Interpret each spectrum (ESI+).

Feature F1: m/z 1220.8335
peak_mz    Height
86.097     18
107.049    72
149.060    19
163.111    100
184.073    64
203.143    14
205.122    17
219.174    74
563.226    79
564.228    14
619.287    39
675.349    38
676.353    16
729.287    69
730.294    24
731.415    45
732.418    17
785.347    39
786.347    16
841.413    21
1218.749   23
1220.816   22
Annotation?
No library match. Formula: undetermined. By mass alone: 107.049 C7H7O+, 86.097 C5H12N+. Observed at 4.5 min.

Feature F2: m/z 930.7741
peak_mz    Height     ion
67.055     94         C5H7+
69.070     47         C5H9+
79.055     50         C6H7+
81.070     100        C6H9+
83.086     29         C6H11+
91.055     37         C7H7+
93.070     54         C7H9+
95.049     19         C6H7O+
95.086     79         C7H11+
97.102     17         C7H13+
105.070    24         C8H9+
107.086    28         C8H11+
109.101    33         C8H13+
119.086    16         C9H11+
121.101    25         C9H13+
135.117    18         C10H15+
277.216    22         C18H29O2+
599.503    15         C39H67O4+
601.517    40
603.532    17
613.479    16
615.496    23
What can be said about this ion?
Ion formula probably C57H104NO8+. Observed at 4.6 min.

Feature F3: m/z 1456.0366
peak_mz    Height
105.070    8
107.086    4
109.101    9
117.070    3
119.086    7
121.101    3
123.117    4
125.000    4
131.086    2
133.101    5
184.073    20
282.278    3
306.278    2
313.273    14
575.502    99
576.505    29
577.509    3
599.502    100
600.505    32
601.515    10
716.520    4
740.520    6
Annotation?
Ion formula probably C80H149N2O16P2+. Another ion of the same compound would help confirm this. Much of the strong signal is not assigned to this ion. Observed at 3.9 min.

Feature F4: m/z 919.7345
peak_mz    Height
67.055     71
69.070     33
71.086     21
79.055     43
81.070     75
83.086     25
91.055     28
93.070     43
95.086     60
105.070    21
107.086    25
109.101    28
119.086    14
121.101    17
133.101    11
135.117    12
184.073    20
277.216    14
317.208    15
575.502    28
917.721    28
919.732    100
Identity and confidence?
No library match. Formula: undetermined. By mass alone: 135.117 C10H15+, 133.101 C10H13+, 121.101 C9H13+, 119.086 C9H11+, 109.101 C8H13+, 107.086 C8H11+, 105.070 C8H9+, 95.086 C7H11+, 93.070 C7H9+, 91.055 C7H7+, 83.086 C6H11+, 81.070 C6H9+, 79.055 C6H7+, 71.086 C5H11+, 69.070 C5H9+, 67.055 C5H7+. Possible markers: 91.055 (benzyl or tropylium). Observed at 5.0 min.

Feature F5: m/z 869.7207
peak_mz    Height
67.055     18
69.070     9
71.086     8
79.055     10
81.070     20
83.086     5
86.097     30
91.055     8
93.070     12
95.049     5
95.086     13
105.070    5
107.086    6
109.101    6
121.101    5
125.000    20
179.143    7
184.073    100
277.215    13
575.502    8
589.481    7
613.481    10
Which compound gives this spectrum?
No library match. Formula: undetermined. By mass alone: 109.101 C8H13+, 107.086 C8H11+, 105.070 C8H9+, 95.086 C7H11+, 95.049 C6H7O+, 93.070 C7H9+, 91.055 C7H7+, 86.097 C5H12N+, 83.086 C6H11+, 81.070 C6H9+, 79.055 C6H7+, 71.086 C5H11+, 69.070 C5H9+, 67.055 C5H7+. Observed at 4.3 min.

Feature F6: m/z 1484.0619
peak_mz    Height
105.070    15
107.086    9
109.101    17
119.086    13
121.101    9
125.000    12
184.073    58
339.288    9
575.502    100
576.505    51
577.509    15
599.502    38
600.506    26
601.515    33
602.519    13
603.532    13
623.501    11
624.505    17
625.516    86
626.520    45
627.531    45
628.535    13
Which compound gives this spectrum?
Ion formula probably C82H153N2O16P2+. Another ion of the same compound would help confirm this. Much of the strong signal is not assigned to this ion. Observed at 3.9 min.

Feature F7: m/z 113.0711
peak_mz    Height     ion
54.035     13         C3H4N+ (loss of C2H5NO)
68.050     36         C4H6N+ (loss of CH3NO)
69.034     8          C4H5O+ (loss of CH4N2)
69.070     20
70.029     95         C3H4NO+ (loss of C2H5N)
70.066     45         C4H8N+ (loss of HNCO)
72.045     10         C3H6NO+ (loss of C2H3N)
79.055     19
83.061     100        C4H7N2+ (loss of CH2O)
86.060     17         C4H8NO+ (loss of HCN)
86.072     34
88.005     20
89.002     15
95.024     11
95.061     9          C5H7N2+ (loss of H2O)
96.008     57
96.081     14
97.010     12
98.008     12
111.056    10
111.092    10
113.071    17         C5H9N2O+ (precursor)
What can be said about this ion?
C5H9N2O+; most likely C5H8N2O as [M+H]+. No structure assigned. Observed at 3.7 min.

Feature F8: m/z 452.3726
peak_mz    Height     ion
57.071     40         C4H9+
67.055     9          C5H7+
71.086     40         C5H11+
95.086     27         C7H11+
109.101    27         C8H13+
119.086    12         C9H11+
121.101    11         C9H13+
134.096    10         C9H12N+
136.112    94         C9H14N+
137.096    12         C9H13O+
137.116    9
150.091    24         C9H12NO+
155.106    18         C9H15O2+
164.107    25         C10H14NO+
168.102    23         C9H14NO2+
182.118    31         C10H16NO2+
200.127    5          C10H18NO3+
210.112    69         C11H16NO3+
211.115    11
228.123    100        C11H18NO4+
229.126    9
413.265    16
Annotation?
Ion formula probably C27H50NO4+. Class: Fatty Acyls. Observed at 3.7 min.

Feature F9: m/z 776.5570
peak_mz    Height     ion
55.055     5          C4H7+
57.071     6          C4H9+
60.081     5          C3H10N+
67.055     12         C5H7+
69.070     5          C5H9+
71.073     4
79.055     9          C6H7+
81.070     10         C6H9+
86.097     27         C5H12N+
91.055     10         C7H7+
93.070     7          C7H9+
95.086     8          C7H11+
98.984     3
105.070    5          C8H9+
107.086    3
109.102    3
125.000    19         C2H6O4P+
184.073    100        C5H15NO4P+
185.077    10
385.273    17
387.287    4
392.292    6          C20H43NO4P+
Best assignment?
Ion formula probably C45H79NO7P+. Class: Glycerophospholipids. Observed at 5.0 min.

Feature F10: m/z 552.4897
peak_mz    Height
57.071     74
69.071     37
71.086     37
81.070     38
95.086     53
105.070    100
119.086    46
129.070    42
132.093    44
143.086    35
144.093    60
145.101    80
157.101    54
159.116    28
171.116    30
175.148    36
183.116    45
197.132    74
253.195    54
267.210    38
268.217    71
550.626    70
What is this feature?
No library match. Formula: undetermined. By mass alone: 159.116 C12H15+, 157.101 C12H13+, 145.101 C11H13+, 143.086 C11H11+, 129.070 C10H9+, 119.086 C9H11+, 105.070 C8H9+, 95.086 C7H11+, 81.070 C6H9+, 71.086 C5H11+, 69.071 C5H9+, 57.071 C4H9+. Observed at 4.3 min.

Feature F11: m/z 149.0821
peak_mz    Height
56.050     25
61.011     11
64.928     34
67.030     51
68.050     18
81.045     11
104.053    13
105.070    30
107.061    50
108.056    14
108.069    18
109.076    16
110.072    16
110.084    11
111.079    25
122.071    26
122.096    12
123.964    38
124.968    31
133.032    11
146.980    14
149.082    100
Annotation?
Ion formula probably C7H9N4+. Observed at 4.5 min.

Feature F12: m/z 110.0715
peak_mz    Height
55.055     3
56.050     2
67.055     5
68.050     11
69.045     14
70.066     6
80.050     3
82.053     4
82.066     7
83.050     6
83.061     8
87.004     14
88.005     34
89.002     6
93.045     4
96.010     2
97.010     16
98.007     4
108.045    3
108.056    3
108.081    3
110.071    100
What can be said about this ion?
Ion formula C5H8N3+; adduct and structure open. Observed at 3.8 min.

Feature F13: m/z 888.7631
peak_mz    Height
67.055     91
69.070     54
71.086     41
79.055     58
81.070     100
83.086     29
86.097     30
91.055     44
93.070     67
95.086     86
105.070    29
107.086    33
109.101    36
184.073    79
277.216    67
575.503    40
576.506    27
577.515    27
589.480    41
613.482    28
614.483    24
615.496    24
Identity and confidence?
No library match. Formula: undetermined. By mass alone: 109.101 C8H13+, 107.086 C8H11+, 105.070 C8H9+, 95.086 C7H11+, 93.070 C7H9+, 91.055 C7H7+, 86.097 C5H12N+, 83.086 C6H11+, 81.070 C6H9+, 79.055 C6H7+, 71.086 C5H11+, 69.070 C5H9+, 67.055 C5H7+. Possible markers: 91.055 (benzyl or tropylium). Observed at 4.6 min.

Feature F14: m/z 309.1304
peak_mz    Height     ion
55.055     6          C4H7+
57.071     4          C4H9+
59.050     9          C3H7O+
67.055     10         C5H7+
69.070     8          C5H9+
71.086     5          C5H11+
79.055     5          C6H7+
81.034     5          C5H5O+
81.070     11         C6H9+
91.055     5          C7H7+
93.070     8          C7H9+
95.050     2          C6H7O+
95.086     8          C7H11+
105.070    4          C8H9+
107.086    5          C8H11+
109.101    5          C8H13+
133.101    4          C10H13+ (loss of C4H9NaO6)
151.111    4          C10H15O+ (loss of C4H7NaO5)
179.143    3          C12H19O+ (loss of C2H3NaO5)
277.215    12
278.219    2
309.130    100        C14H22NaO6+ (precursor)
Which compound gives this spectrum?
Ion formula probably C14H22NaO6+. This scan alone may not settle the call. Observed at 4.8 min.

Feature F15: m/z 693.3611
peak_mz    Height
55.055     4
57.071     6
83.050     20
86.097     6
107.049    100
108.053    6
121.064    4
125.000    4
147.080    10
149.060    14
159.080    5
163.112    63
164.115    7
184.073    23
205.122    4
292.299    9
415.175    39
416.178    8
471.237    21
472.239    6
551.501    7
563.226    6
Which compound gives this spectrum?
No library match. Formula: undetermined. By mass alone: 107.049 C7H7O+, 86.097 C5H12N+, 83.050 C5H7O+, 57.071 C4H9+. Observed at 3.8 min.

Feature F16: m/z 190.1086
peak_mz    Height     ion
66.034     17         C4H4N+ (loss of C5H8N4)
67.030     28         C3H3N2+ (loss of C6H9N3)
72.081     17
80.050     19         C5H6N+ (loss of C4H6N4)
91.054     22
105.070    38
107.061    58         C6H7N2+ (loss of C3H5N3)
108.056    26         C5H6N3+ (loss of C4H6N2)
110.071    17         C5H8N3+ (loss of C4H4N2)
120.056    28         C6H6N3+ (loss of C3H6N2)
120.081    43
121.966    100
122.071    18         C6H8N3+ (loss of C3H4N2)
123.964    36
144.982    40
146.096    73
147.066    18         C7H7N4+ (loss of C2H5N)
148.087    69         C8H10N3+ (loss of CH2N2)
149.082    91         C7H9N4+ (loss of C2H3N)
173.083    18         C9H9N4+ (loss of NH3)
188.093    26
190.110    54         C9H12N5+ (precursor)
Which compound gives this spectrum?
Ion formula C9H12N5+; adduct and structure open. Observed at 4.8 min.

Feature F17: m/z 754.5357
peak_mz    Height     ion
55.055     32         C4H7+
57.071     69         C4H9+
67.055     66         C5H7+
69.070     39         C5H9+
71.086     38         C5H11+
79.055     40         C6H7+
81.070     55         C6H9+
83.086     25         C6H11+
85.102     24         C6H13+
91.055     65         C7H7+
93.070     33         C7H9+
95.086     56         C7H11+
105.070    33         C8H9+
107.086    17         C8H11+
109.101    23         C8H13+
119.086    25         C9H11+
184.073    21         C5H15NO4P+
327.288    48         C20H39O3+
361.273    20         C23H37O3+
612.542    19
613.516    100
614.520    43
Identity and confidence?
Ion formula C42H77NO8P+; adduct and structure open. Class: Glycerophospholipids. Observed at 4.0 min.

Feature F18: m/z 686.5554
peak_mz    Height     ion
57.071     27         C4H9+
71.086     25         C5H11+
82.066     19
121.065    28         C8H9O+
123.081    31         C8H11O+
141.054    21         C7H9O3+
149.059    34         C9H9O2+
151.075    32         C9H11O2+
167.070    37         C9H11O3+
169.049    33         C8H9O4+
169.086    12         C9H13O3+
195.065    52         C10H11O4+
197.081    22         C10H13O4+
221.044    18         C11H9O5+
223.060    20         C11H11O5+
239.054    28         C11H11O6+
240.057    14
241.070    100        C11H13O6+
292.299    89         C20H38N+
293.303    12
297.133    27         C15H21O6+
315.143    17         C15H23O7+
Annotation?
Ion formula probably C39H76NO8+. Observed at 4.7 min.

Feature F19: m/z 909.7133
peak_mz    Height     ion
67.055     92         C5H7+
69.070     50         C5H9+
71.086     36         C5H11+
79.055     43         C6H7+
81.070     100        C6H9+
83.086     26         C6H11+
91.055     33         C7H7+
93.070     45         C7H9+
95.049     20         C6H7O+
95.086     77         C7H11+
105.070    22         C8H9+
107.086    22         C8H11+
109.101    27         C8H13+
119.086    20         C9H11+
121.101    20         C9H13+
277.215    24
283.017    21
578.527    21
821.625    85         C50H86NaO7+ (loss of C5H12O)
822.631    43
891.702    40         C55H96NaO7+ (loss of H2O)
909.715    77         C55H98NaO8+ (precursor)
What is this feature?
Ion formula probably C55H98NaO8+. Observed at 4.2 min.

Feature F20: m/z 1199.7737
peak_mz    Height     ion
83.050     3
107.049    11         C7H7O+ hydroxybenzyl
108.053    3
147.080    3
149.059    3
163.111    15         C11H15O+
164.115    8
203.143    23         C14H19O+
204.146    4
205.122    3
219.174    99         C15H23O+
220.177    22
221.180    4
564.229    4
565.233    4
677.356    3
731.295    4
732.299    3
733.422    3
921.582    9          C56H82NaO9+
922.586    5
1199.772   100        C73H108NaO12+ (precursor)
Best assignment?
Likely Antioxidant 1010, CC(C)(C)c1cc(CCC(=O)OCC(COC(=O)CCc2cc(C(C)(C)C)c(O)c(C(C)(C)C)c2)(COC(=O)CCc2cc(C(C)(C)C)c(O)c(C(C)(C)C)c2)COC(=O)CCc2cc(C(C)(C)C)c(O)c(C(C)(C)C)c2)cc(C(C)(C)C)c1O (C73H108O12, [M+Na]+). Observed at 4.4 min.
Structure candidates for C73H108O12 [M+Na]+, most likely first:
- Antioxidant 1010, CC(C)(C)c1cc(CCC(=O)OCC(COC(=O)CCc2cc(C(C)(C)C)c(O)c(C(C)(C)C)c2)(COC(=O)CCc2cc(C(C)(C)C)c(O)c(C(C)(C)C)c2)COC(=O)CCc2cc(C(C)(C)C)c(O)c(C(C)(C)C)c2)cc(C(C)(C)C)c1O 0.89
- not listed 0.11

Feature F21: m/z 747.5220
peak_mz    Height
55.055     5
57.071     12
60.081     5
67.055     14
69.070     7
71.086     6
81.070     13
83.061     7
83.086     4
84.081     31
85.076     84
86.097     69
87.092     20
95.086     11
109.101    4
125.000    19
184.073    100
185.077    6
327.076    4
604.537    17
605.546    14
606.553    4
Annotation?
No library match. Formula: undetermined. By mass alone: 95.086 C7H11+, 87.092 C4H11N2+, 86.097 C5H12N+, 85.076 C4H9N2+, 84.081 C5H10N+, 83.061 C4H7N2+, 81.070 C6H9+, 71.086 C5H11+, 69.070 C5H9+, 67.055 C5H7+, 60.081 C3H10N+, 57.071 C4H9+. Possible markers: 84.081 (lysine or pipecolate immonium). Observed at 5.1 min.

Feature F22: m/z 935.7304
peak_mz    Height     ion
67.055     86         C5H7+
69.070     44         C5H9+
71.086     17         C5H11+
79.055     48         C6H7+
81.070     100        C6H9+
83.086     32         C6H11+
91.055     31         C7H7+
93.070     54         C7H9+
95.086     79         C7H11+
105.070    18         C8H9+
107.086    26         C8H11+
109.101    29         C8H13+
121.101    22         C9H13+
135.117    16         C10H15+
277.216    15         C18H29O2+
766.605    16
795.613    23
847.639    100
848.643    45
917.715    35
918.725    22
935.732    91         C57H100NaO8+ (precursor)
What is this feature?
Ion formula probably C57H100NaO8+. Observed at 4.3 min.

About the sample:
Instrument: Q Exactive Plus
Sample: method: C8 column, positive mode, Q Exactive Plus; run type: blank
Study: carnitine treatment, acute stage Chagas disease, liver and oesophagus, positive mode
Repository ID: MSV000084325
